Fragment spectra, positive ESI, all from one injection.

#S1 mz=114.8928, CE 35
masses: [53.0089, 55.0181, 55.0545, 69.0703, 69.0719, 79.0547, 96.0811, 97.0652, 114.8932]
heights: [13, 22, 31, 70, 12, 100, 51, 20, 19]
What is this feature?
Not annotated. The spectrum may be mixed. RT 1.7 min.

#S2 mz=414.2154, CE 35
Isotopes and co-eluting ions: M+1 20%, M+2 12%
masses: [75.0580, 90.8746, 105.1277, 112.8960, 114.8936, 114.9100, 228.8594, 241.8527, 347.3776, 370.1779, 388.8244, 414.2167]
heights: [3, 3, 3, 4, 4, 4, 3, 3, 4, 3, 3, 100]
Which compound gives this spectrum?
Ion formula probably C21H33KN3O3+. This ion alone may not settle the call. RT 1.7 min.

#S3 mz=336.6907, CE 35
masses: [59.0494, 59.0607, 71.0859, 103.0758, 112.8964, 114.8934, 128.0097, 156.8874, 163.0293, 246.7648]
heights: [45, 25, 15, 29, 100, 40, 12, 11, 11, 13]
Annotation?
Reads as inorganic or metal-containing ion. Confidence 0.80. RT 1.7 min.

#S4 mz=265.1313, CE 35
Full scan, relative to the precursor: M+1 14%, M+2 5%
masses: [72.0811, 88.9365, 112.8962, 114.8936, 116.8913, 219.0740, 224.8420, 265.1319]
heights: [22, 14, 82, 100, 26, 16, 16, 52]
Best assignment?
Ion formula C12H22KN2O2+; adduct and structure open. This ion alone may not settle the call. Some main peaks are unassigned, so the spectrum may be mixed. RT 1.7 min.

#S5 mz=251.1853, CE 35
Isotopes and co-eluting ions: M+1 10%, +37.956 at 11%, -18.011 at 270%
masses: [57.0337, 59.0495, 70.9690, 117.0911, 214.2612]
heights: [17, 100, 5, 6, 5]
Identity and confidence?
Tentatively Tetrapropylene glycol, CC(O)COC(C)COC(C)COC(C)CO (C12H26O5, [M+H]+). Likely class: Organooxygen compounds. Confidence 0.53. RT 1.7 min.
Chance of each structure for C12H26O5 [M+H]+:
  Tetrapropylene glycol, CC(O)COC(C)COC(C)COC(C)CO: 0.53
  CC(O)COC(C)COCC(C)OCC(C)O: 0.06
  1-[2-[2-(2-hydroxypropoxy)propoxy]propoxy]propan-2-ol, CC(O)COCC(C)OCC(C)OCC(C)O: 0.05
  CC(O)COCC(C)OC(C)COCC(C)O: 0.05
  3-[3-[3-(3-hydroxypropoxy)propoxy]propoxy]propan-1-ol, OCCCOCCCOCCCOCCCO: 0.05
  other: 0.26
Annotated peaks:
  57.0337 C3H5O+
  59.0495 C3H7O+
  117.0911 C6H13O2+

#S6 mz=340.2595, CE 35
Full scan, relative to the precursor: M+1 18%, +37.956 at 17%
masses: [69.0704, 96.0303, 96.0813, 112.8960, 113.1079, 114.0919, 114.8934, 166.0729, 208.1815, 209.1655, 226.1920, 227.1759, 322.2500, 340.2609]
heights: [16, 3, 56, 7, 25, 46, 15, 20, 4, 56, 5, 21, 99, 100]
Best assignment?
Likely O=C1CCCCCNC(=O)CCCCCNC(=O)CCCCCN1 (C18H33N3O3, [M+H]+). Likely class: Lactams. Confidence 0.74. RT 1.7 min.
Chance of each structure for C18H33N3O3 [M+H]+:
  O=C1CCCCCNC(=O)CCCCCNC(=O)CCCCCN1: 0.74
  other: 0.26
Annotated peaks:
  69.0704 C5H9+
  96.0813 C6H10N+
  113.1079 C6H13N2+
  114.0919 C6H12NO+
  209.1655 C12H21N2O+
  226.1920 C12H24N3O+
  227.1759 C12H23N2O2+
  322.2500 C18H32N3O2+ (H2O lost)
  340.2609 C18H34N3O3+ (precursor)

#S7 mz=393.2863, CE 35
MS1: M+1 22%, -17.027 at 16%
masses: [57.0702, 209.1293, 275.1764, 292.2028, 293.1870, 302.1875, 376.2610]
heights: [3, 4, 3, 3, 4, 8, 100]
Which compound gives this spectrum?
Tentatively CC(C)(C)C(=O)Nc1cc(NC(=O)C(C)(C)C)cc(NC(=O)C(C)(C)C)c1 (C21H33N3O3, [M+NH4]+). Likely class: Benzene and substituted derivatives. Confidence 0.66. RT 1.7 min.
Chance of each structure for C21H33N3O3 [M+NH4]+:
  CC(C)(C)C(=O)Nc1cc(NC(=O)C(C)(C)C)cc(NC(=O)C(C)(C)C)c1: 0.66
  N-[3,5-bis(2-methylbutanoylamino)phenyl]-2-methylbutanamide, CCC(C)C(=O)Nc1cc(NC(=O)C(C)CC)cc(NC(=O)C(C)CC)c1: 0.05
  other: 0.29
Annotated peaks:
  376.2610 C21H34N3O3+ (NH3 lost)

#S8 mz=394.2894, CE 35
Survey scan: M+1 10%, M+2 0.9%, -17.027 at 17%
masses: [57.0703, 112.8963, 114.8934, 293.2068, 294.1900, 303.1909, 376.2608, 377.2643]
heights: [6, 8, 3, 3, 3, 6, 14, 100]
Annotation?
Ion formula probably C21H37N4O3+. The selected precursor is its M+1 isotope peak. RT 1.6 min.

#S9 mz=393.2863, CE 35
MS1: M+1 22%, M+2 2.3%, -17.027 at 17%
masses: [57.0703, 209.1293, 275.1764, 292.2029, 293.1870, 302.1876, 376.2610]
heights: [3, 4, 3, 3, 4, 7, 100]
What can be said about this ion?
Tentatively CC(C)(C)C(=O)Nc1cc(NC(=O)C(C)(C)C)cc(NC(=O)C(C)(C)C)c1 (C21H33N3O3, [M+NH4]+). Likely class: Benzene and substituted derivatives. Confidence 0.66. RT 1.6 min.
Chance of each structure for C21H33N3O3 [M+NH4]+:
  CC(C)(C)C(=O)Nc1cc(NC(=O)C(C)(C)C)cc(NC(=O)C(C)(C)C)c1: 0.66
  N-[3,5-bis(2-methylbutanoylamino)phenyl]-2-methylbutanamide, CCC(C)C(=O)Nc1cc(NC(=O)C(C)CC)cc(NC(=O)C(C)CC)c1: 0.05
  other: 0.29
Annotated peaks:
  376.2610 C21H34N3O3+ (NH3 lost)

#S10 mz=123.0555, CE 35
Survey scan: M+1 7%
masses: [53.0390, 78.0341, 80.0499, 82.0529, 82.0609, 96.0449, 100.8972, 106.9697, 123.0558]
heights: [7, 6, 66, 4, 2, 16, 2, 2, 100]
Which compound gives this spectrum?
[M+H]+ of C6H6N2O; probably Nicotinamide, NC(=O)c1cccnc1 or a near isomer. Likely class: Pyridines and derivatives. Confidence 0.71. RT 1.8 min.
Chance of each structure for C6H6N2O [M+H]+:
  Nicotinamide, NC(=O)c1cccnc1: 0.44
  other: 0.56
Annotated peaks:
  53.0390 C4H5+ (C2H2N2O lost)
  78.0341 C5H4N+ (CH3NO lost)
  80.0499 C5H6N+ (HNCO lost)
  96.0449 C5H6NO+ (HCN lost)
  123.0558 C6H7N2O+ (precursor)

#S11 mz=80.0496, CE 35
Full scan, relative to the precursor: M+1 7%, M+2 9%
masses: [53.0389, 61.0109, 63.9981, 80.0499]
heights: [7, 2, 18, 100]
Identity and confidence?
Ion formula probably C5H6N+. Possibly formed in the source. RT 1.7 min.

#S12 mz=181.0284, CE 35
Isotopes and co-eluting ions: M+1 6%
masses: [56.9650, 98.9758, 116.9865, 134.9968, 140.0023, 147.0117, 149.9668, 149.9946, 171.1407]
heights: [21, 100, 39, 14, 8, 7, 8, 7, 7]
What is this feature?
Reads as inorganic or metal-containing ion. Confidence 0.80. RT 1.7 min.

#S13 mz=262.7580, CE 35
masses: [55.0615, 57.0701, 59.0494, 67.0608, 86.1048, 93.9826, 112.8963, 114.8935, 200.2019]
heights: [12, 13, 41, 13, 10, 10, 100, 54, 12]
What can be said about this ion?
Not annotated. The spectrum may be mixed. RT 1.7 min.

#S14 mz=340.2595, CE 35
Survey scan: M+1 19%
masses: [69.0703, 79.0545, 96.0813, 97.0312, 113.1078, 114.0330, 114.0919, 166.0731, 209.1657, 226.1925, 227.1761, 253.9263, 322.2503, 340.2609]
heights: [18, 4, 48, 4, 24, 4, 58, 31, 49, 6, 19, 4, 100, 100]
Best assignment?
Likely O=C1CCCCCNC(=O)CCCCCNC(=O)CCCCCN1 (C18H33N3O3, [M+H]+). Likely class: Lactams. Confidence 0.75. RT 1.8 min.
Chance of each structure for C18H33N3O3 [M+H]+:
  O=C1CCCCCNC(=O)CCCCCNC(=O)CCCCCN1: 0.75
  other: 0.25
Annotated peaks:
  69.0703 C5H9+
  79.0545 C6H7+
  96.0813 C6H10N+
  113.1078 C6H13N2+
  114.0919 C6H12NO+
  209.1657 C12H21N2O+
  226.1925 C12H24N3O+
  227.1761 C12H23N2O2+
  322.2503 C18H32N3O2+ (H2O lost)
  340.2609 C18H34N3O3+ (precursor)

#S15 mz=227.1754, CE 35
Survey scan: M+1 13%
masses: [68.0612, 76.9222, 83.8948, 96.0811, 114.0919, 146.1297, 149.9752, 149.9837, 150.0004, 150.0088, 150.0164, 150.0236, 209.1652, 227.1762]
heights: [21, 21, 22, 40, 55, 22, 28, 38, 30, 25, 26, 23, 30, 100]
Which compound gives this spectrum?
Ion formula C12H23N2O2+; adduct and structure open. RT 1.8 min.

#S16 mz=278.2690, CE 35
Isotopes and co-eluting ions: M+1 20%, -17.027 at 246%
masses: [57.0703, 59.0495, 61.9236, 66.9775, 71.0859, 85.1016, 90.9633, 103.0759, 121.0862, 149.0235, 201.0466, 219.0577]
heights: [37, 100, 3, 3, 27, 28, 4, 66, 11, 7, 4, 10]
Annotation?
Tentatively 1-[2-(2-methoxyethoxy)ethoxy]decane, CCCCCCCCCCOCCOCCOC or a related isomer (C15H32O3, [M+NH4]+). Likely class: Organooxygen compounds. Confidence 0.52. RT 1.7 min.
Chance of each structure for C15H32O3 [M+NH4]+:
  1-[2-(2-methoxyethoxy)ethoxy]decane, CCCCCCCCCCOCCOCCOC: 0.52
  2-(1-decoxypropan-2-yloxy)ethanol, CCCCCCCCCCOCC(C)OCCO: 0.04
  other: 0.44
Annotated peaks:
  57.0703 C4H9+
  59.0495 C3H7O+
  71.0859 C5H11+
  85.1016 C6H13+
  103.0759 C5H11O2+
  121.0862 C5H13O3+

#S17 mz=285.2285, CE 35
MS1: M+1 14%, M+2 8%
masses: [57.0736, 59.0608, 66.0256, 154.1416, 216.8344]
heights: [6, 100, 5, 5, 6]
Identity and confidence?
Ranked ion formulas (unconfirmed): C14H29N4O2+ 0.22. RT 1.7 min.

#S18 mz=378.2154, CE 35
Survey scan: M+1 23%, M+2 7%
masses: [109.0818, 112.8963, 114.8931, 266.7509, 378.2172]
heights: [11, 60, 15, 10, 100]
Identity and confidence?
Ion formula C18H33KN3O3+; adduct and structure open. This ion alone may not settle the call. RT 1.7 min.

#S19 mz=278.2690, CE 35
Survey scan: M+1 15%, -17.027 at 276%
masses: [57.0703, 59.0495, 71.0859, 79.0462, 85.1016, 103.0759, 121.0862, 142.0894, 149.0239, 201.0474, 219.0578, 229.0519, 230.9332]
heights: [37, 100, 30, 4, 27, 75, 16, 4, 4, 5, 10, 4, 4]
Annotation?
Tentatively 1-[2-(2-methoxyethoxy)ethoxy]decane, CCCCCCCCCCOCCOCCOC or a related isomer (C15H32O3, [M+NH4]+). Likely class: Organooxygen compounds. Confidence 0.52. RT 1.8 min.
Chance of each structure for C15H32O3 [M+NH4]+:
  1-[2-(2-methoxyethoxy)ethoxy]decane, CCCCCCCCCCOCCOCCOC: 0.52
  2-(1-decoxypropan-2-yloxy)ethanol, CCCCCCCCCCOCC(C)OCCO: 0.04
  other: 0.44
Annotated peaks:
  57.0703 C4H9+
  59.0495 C3H7O+
  71.0859 C5H11+
  85.1016 C6H13+
  103.0759 C5H11O2+
  121.0862 C5H13O3+

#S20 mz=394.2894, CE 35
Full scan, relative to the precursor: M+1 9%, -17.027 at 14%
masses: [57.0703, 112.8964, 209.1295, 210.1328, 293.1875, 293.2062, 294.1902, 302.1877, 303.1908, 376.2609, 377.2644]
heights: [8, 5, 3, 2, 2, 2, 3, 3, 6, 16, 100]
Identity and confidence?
Ion formula probably C21H37N4O3+. The selected precursor is its M+1 isotope peak. RT 1.7 min.

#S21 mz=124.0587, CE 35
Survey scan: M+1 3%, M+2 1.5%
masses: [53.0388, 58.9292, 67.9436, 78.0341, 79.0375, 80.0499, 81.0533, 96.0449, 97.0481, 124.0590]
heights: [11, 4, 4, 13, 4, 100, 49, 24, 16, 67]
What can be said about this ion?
Likely Nicotinamide, NC(=O)c1cccnc1 (C6H6N2O, [M+H]+). Likely class: Pyridines and derivatives. The selected precursor is its M+1 isotope peak. Confidence 0.85. RT 1.7 min.

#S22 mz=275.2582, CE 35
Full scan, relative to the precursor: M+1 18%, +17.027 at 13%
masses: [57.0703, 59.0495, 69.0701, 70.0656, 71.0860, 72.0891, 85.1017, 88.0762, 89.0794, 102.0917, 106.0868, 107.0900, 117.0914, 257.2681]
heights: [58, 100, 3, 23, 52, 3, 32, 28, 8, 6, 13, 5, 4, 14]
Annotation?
Unknown. RT 1.7 min.

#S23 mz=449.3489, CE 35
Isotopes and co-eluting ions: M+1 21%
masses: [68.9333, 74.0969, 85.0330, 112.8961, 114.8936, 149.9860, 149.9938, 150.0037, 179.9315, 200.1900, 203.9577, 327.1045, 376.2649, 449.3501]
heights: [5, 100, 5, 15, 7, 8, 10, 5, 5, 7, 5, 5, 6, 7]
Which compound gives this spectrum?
Ranked ion formulas (unconfirmed): C25H45N4O3+ 0.19. RT 1.6 min.

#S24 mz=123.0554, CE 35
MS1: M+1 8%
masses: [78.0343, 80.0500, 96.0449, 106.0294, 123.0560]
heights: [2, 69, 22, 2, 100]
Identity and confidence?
[M+H]+ of C6H6N2O; probably Nicotinamide, NC(=O)c1cccnc1 or a near isomer. Likely class: Pyridines and derivatives. Confidence 0.72. RT 1.7 min.
Chance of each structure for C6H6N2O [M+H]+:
  Nicotinamide, NC(=O)c1cccnc1: 0.45
  other: 0.55
Annotated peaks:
  80.0500 C5H6N+ (HNCO lost)
  96.0449 C5H6NO+ (HCN lost)
  123.0560 C6H7N2O+ (precursor)

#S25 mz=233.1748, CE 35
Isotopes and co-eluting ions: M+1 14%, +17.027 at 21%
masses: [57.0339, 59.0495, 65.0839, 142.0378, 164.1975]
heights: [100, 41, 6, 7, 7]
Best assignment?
Ion formula probably C12H25O4+. Confidence 0.89. RT 1.7 min.
Annotated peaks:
  57.0339 C3H5O+
  59.0495 C3H7O+

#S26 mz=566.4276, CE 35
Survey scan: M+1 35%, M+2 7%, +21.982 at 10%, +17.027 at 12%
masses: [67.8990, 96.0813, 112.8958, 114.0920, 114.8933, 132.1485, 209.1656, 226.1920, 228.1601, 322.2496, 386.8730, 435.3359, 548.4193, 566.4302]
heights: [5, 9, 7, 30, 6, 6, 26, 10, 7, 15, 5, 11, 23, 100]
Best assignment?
Tentatively O=C1CCCCCNC(=O)CCCCCNC(=O)CCCCCNC(=O)CCCCCNC(=O)CCCCCN1 (C30H55N5O5, [M+H]+). Confidence 0.53. RT 1.7 min.
Chance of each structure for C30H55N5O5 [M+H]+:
  O=C1CCCCCNC(=O)CCCCCNC(=O)CCCCCNC(=O)CCCCCNC(=O)CCCCCN1: 0.53
  other: 0.47
Annotated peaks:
  96.0813 C6H10N+
  114.0920 C6H12NO+
  209.1656 C12H21N2O+
  226.1920 C12H24N3O+
  228.1601 C12H22NO3+
  322.2496 C18H32N3O2+
  435.3359 C24H43N4O3+
  548.4193 C30H54N5O4+ (H2O lost)
  566.4302 C30H56N5O5+ (precursor)

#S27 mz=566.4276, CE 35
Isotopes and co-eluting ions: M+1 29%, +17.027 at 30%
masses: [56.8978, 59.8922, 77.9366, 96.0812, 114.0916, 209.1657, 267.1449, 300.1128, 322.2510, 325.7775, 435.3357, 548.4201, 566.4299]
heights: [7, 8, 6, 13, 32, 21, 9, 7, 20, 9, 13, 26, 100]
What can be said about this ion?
Tentatively O=C1CCCCCNC(=O)CCCCCNC(=O)CCCCCNC(=O)CCCCCNC(=O)CCCCCN1 (C30H55N5O5, [M+H]+). Confidence 0.52. RT 1.8 min.
Chance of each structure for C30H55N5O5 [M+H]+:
  O=C1CCCCCNC(=O)CCCCCNC(=O)CCCCCNC(=O)CCCCCNC(=O)CCCCCN1: 0.52
  other: 0.48
Annotated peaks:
  96.0812 C6H10N+
  114.0916 C6H12NO+
  209.1657 C12H21N2O+
  300.1128 C16H16N2O4+•
  322.2510 C18H32N3O2+
  435.3357 C24H43N4O3+
  548.4201 C30H54N5O4+ (H2O lost)
  566.4299 C30H56N5O5+ (precursor)

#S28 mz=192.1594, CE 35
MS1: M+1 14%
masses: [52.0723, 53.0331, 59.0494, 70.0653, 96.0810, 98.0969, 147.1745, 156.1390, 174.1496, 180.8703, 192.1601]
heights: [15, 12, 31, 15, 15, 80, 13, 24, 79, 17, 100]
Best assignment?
Likely Triisopropanolamine, CC(O)CN(CC(C)O)CC(C)O (C9H21NO3, [M+H]+). Likely class: Organonitrogen compounds. Confidence 0.84. RT 1.8 min.
Chance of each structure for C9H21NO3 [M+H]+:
  Triisopropanolamine, CC(O)CN(CC(C)O)CC(C)O: 0.84
  other: 0.16
Annotated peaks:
  59.0494 C3H7O+
  70.0653 C4H8N+
  96.0810 C6H10N+ (C3H12O3 lost)
  98.0969 C6H12N+ (C3H10O3 lost)
  156.1390 C9H18NO+ (2 H2O lost)
  174.1496 C9H20NO2+ (H2O lost)
  192.1601 C9H22NO3+ (precursor)

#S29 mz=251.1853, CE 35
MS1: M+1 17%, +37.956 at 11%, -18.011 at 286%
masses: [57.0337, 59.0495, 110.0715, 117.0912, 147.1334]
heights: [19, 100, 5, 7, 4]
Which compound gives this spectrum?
Tentatively Tetrapropylene glycol, CC(O)COC(C)COC(C)COC(C)CO (C12H26O5, [M+H]+). Likely class: Organooxygen compounds. Confidence 0.53. RT 1.7 min.
Chance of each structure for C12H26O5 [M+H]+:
  Tetrapropylene glycol, CC(O)COC(C)COC(C)COC(C)CO: 0.53
  CC(O)COC(C)COCC(C)OCC(C)O: 0.06
  1-[2-[2-(2-hydroxypropoxy)propoxy]propoxy]propan-2-ol, CC(O)COCC(C)OCC(C)OCC(C)O: 0.05
  CC(O)COCC(C)OC(C)COCC(C)O: 0.05
  3-[3-[3-(3-hydroxypropoxy)propoxy]propoxy]propan-1-ol, OCCCOCCCOCCCOCCCO: 0.05
  other: 0.26
Annotated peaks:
  57.0337 C3H5O+
  59.0495 C3H7O+
  117.0912 C6H13O2+

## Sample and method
Organism or sample type: Vibrio cholerae
Mass spectrometer: Thermo Fusion Orbitrap
Strain: N16961 background
Material: bacterial cells
Method: hilic pos
This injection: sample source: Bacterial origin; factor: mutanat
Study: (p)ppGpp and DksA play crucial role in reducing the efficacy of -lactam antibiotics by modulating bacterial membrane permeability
